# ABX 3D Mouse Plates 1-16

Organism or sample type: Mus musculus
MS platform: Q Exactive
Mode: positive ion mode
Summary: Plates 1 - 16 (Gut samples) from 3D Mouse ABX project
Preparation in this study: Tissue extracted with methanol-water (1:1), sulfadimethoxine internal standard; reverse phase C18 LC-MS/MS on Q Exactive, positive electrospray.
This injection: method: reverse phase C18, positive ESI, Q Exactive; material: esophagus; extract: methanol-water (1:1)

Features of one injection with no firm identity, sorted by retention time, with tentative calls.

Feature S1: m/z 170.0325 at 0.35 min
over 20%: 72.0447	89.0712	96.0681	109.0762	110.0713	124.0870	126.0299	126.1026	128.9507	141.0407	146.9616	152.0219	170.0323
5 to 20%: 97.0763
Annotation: Reads as inorganic or metal-containing ion. This scan alone may not settle the call. (p = 0.78)

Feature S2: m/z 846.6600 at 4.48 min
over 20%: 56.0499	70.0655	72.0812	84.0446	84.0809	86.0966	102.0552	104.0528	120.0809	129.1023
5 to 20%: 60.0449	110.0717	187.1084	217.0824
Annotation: Fragments with one fitting formula: 129.1023 C6H13N2O+, 120.0809 C8H10N+, 102.0552 C4H8NO2+, 86.0966 C5H12N+, 84.0809 C5H10N+, 84.0446 C4H6NO+, 72.0812 C4H10N+, 70.0655 C4H8N+, 60.0449 C2H6NO+, 56.0499 C3H6N+. Possible markers: 120.0809 (phenylalanine immonium), 86.0966 (leucine or isoleucine immonium), 84.0809 (lysine or pipecolate immonium).

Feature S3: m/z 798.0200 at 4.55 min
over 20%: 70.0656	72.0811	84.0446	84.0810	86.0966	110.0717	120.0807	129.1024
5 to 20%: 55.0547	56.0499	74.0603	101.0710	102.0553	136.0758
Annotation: Fragments with one fitting formula: 136.0758 C8H10NO+, 129.1024 C6H13N2O+, 120.0807 C8H10N+, 110.0717 C5H8N3+, 102.0553 C4H8NO2+, 101.0710 C4H9N2O+, 86.0966 C5H12N+, 84.0810 C5H10N+, 84.0446 C4H6NO+, 74.0603 C3H8NO+, 72.0811 C4H10N+, 70.0656 C4H8N+, 56.0499 C3H6N+, 55.0547 C4H7+. Possible markers: 120.0807 (phenylalanine immonium), 110.0717 (histidine immonium), 86.0966 (leucine or isoleucine immonium).

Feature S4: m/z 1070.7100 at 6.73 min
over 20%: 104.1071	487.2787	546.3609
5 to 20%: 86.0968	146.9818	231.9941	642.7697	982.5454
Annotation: Fragments with one fitting formula: 104.1071 C5H14NO+, 86.0968 C5H12N+. Possible markers: 104.1071 (choline).
